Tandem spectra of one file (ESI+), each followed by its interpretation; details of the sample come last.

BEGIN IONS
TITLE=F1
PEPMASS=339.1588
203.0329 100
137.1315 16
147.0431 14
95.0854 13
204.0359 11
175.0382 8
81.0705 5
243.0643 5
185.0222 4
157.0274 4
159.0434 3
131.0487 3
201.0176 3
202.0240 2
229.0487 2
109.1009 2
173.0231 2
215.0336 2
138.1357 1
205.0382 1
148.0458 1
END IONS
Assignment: Peaks explained: 203.0329 C11H7O4+, 175.0382 C10H7O3+, 147.0431 C9H7O2+, 137.1315 C10H17+, 95.0854 C7H11+, 81.0705 C6H9+. [M+H]+ of C21H22O4; probably 8-geranyloxypsoralen, CC(C)=CCCC(C)=CCOc1c2occc2cc2ccc(=O)oc12 or a near isomer. tR 459 s.
Chance of each structure for C21H22O4 [M+H]+: 8-geranyloxypsoralen, CC(C)=CCCC(C)=CCOc1c2occc2cc2ccc(=O)oc12, p=0.26; CC1=C(COc2c3occc3cc3ccc(=O)oc23)CC(C)(C)CC1, p=0.08; something else, p=0.66

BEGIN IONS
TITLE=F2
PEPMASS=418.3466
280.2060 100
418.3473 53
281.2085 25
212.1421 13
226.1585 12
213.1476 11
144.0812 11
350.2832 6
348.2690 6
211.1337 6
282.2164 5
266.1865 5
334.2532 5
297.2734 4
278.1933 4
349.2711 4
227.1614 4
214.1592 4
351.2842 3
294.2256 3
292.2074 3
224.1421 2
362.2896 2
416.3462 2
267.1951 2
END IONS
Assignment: Ranked ion formulas (unconfirmed): C30H44N+ (score 0.67, explains 55%). Assuming C30H44N+: main product ions: 280.2060 C20H26N+, 226.1585 C16H20N+, 212.1421 C15H18N+, 144.0812 C10H10N+. tR 461 s.

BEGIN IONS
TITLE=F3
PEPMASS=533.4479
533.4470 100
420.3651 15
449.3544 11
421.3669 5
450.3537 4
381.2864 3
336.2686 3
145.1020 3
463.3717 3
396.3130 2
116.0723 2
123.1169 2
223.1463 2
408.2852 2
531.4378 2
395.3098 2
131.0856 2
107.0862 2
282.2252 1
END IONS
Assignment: By mass alone: 131.0856 C10H11+, 123.1169 C9H15+, 107.0862 C8H11+. tR 465 s.

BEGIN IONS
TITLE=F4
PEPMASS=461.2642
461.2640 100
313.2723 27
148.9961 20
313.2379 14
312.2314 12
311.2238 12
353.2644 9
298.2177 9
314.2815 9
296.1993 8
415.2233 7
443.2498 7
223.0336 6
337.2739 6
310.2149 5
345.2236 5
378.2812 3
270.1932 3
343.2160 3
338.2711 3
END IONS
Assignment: Tentatively CCCCCCCCCCCCCCCC(=O)OCC(O)COP(=O)(O)OCC or a related isomer (C21H43O7P, [M+Na]+). Likely class: Glycerophospholipids. This scan alone may not settle the call. tR 468 s.
Chance of each structure for C21H43O7P [M+Na]+: CCCCCCCCCCCCCCCC(=O)OCC(O)COP(=O)(O)OCC, p=0.63; something else, p=0.37

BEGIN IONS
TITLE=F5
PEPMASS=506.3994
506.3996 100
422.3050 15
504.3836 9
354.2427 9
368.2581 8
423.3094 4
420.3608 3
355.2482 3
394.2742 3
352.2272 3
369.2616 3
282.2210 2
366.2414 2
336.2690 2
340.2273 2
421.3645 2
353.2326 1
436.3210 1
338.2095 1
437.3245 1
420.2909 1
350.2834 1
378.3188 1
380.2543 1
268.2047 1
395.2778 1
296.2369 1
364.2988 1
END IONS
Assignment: Ranked ion formulas (unconfirmed): C34H52NO2+ (score 0.71, explains 92%). Assuming C34H52NO2+: main product ions: 422.3050 C28H40NO2+, 354.2427 C23H32NO2+. tR 469 s.

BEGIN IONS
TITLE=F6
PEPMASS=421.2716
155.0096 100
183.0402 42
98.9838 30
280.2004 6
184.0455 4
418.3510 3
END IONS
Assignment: Fragments: 183.0402 C5H12O5P+, 155.0096 C3H8O5P+, 98.9838 H4O4P+. Ion formula probably C21H42O6P+. tR 469 s.

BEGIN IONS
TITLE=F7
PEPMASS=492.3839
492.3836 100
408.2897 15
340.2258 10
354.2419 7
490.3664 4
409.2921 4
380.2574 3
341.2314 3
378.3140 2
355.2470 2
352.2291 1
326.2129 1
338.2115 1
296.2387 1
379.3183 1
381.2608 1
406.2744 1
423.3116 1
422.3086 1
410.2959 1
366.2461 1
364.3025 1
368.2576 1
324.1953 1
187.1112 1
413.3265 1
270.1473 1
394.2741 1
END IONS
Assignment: Ranked ion formulas (unconfirmed): C33H50NO2+ (score 0.70, explains 74%). Assuming C33H50NO2+: assigned ions: 408.2897 C27H38NO2+, 340.2258 C22H30NO2+. tR 471 s.

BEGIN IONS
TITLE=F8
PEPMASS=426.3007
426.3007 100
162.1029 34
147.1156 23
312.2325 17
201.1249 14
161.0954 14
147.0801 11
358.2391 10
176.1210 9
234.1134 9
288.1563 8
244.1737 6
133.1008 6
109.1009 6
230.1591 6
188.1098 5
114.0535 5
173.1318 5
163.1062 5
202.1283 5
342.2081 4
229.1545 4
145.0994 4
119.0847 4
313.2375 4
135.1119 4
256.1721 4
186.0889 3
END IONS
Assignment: Neutral losses: C5H8 to 358.2391. By mass alone: 173.1318 C13H17+, 135.1119 C5H15N2O2+, 133.1008 C10H13+, 119.0847 C9H11+, 109.1009 C8H13+. tR 471 s.

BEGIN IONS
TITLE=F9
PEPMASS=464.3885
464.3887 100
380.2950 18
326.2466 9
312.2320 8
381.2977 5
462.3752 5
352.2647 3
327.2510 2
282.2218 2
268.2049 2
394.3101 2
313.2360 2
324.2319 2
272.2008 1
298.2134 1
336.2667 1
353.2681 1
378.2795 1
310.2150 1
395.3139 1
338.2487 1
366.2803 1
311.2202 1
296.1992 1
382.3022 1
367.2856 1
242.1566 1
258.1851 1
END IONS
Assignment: Fragment formulas: 380.2950 C26H38NO+, 326.2466 C22H32NO+. C32H50NO+; most likely C32H49NO as [M+H]+. No structure assigned. tR 472 s.

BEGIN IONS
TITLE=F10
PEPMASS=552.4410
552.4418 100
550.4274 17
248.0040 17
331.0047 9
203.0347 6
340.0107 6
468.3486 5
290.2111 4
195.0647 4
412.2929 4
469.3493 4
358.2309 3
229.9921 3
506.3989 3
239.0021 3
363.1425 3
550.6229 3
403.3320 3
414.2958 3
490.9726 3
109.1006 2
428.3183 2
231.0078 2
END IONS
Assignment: Neutral losses: C2H6O to 506.3989. By mass alone: 109.1006 C8H13+. tR 479 s.

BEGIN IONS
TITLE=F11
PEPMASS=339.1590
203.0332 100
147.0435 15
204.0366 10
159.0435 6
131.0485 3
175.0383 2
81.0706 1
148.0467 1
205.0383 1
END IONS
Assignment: Fragments: 203.0332 C11H7O4+, 147.0435 C9H7O2+. [M+H]+ of C21H22O4, probably Bergamottin, CC(C)=CCCC(C)=CCOc1c2ccoc2cc2oc(=O)ccc12. tR 480 s.
Chance of each structure for C21H22O4 [M+H]+: Bergamottin, CC(C)=CCCC(C)=CCOc1c2ccoc2cc2oc(=O)ccc12, p=0.72; something else, p=0.28

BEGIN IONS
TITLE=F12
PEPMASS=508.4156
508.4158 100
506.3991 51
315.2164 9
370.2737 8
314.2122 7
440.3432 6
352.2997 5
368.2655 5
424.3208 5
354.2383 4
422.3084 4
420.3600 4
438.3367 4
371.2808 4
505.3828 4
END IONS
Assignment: Ranked ion formulas (unconfirmed): C34H54NO2+ (score 0.63, explains 77%). tR 485 s.

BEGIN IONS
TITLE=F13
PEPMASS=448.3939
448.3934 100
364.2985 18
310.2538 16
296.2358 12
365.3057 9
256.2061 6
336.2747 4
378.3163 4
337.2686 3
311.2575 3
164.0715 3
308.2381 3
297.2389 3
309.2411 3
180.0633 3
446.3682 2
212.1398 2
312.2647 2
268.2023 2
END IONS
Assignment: Ranked ion formulas (unconfirmed): C32H50N+ (score 0.78, explains 58%). Assuming C32H50N+: fragments: 364.2985 C26H38N+, 310.2538 C22H32N+, 296.2358 C21H30N+, 256.2061 C18H26N+. tR 505 s.

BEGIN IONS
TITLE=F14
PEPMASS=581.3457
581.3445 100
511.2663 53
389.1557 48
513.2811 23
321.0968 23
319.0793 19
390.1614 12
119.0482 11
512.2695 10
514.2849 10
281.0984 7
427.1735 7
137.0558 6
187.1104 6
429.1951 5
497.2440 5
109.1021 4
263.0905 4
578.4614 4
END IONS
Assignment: Ranked ion formulas (unconfirmed): C33H50NaO7+ (score 0.12, explains 90%). Neutral losses: C5H8 to 513.2811. By mass alone: 109.1021 C8H13+. tR 508 s.

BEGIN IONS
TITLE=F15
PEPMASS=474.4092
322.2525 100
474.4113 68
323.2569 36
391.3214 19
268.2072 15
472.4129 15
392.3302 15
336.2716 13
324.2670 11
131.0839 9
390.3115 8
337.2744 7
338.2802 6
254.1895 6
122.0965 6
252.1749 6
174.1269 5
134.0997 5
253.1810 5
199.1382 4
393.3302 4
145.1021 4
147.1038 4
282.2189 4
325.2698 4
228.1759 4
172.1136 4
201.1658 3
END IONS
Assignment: Ranked ion formulas (unconfirmed): C34H52N+ (score 0.74, explains 79%). Assuming C34H52N+: fragments: 392.3302 C28H42N+, 322.2525 C23H32N+, 268.2072 C19H26N+. tR 525 s.

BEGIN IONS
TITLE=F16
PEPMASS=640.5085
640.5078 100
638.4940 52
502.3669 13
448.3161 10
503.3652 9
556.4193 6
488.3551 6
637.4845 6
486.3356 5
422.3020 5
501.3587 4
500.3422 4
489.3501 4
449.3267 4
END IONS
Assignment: Ranked ion formulas (unconfirmed): C44H66NO2+ (score 0.40, explains 68%). tR 572 s.

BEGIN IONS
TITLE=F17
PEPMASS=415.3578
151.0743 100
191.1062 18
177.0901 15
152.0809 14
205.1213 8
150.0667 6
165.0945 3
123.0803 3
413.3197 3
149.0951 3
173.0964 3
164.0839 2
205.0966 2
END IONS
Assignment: Fragment formulas: 191.1062 C12H15O2+, 151.0743 C9H11O2+. Ion formula probably C28H47O2+. tR 649 s.
Chance of each structure for C28H46O2 [M+H]+: CC(C)=CCCC(C)CCCC(C)CCCC1(C)CCc2cc(O)c(C)c(C)c2O1, p=0.28; CC(C)=CCCC(C)CCCC(C)CCCC1(C)CCc2c(C)c(O)cc(C)c2O1, p=0.13; something else, p=0.59

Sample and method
Source given for the study: food metagenome
Instrument: maXis
Preparation in this study: Standard ethanol extraction of food; C18 reversed-phase UHPLC, Bruker maXis Impact QTOF, positive polarity LC-MS/MS.
Material: Lemon_peel
Extract: ethanol
Method: C18 UHPLC, positive mode, maXis Impact
Study: GFOP - Food - plate26 fruit/veg mixed
Keywords: GFOP, food, fruit, mixed foods
Repository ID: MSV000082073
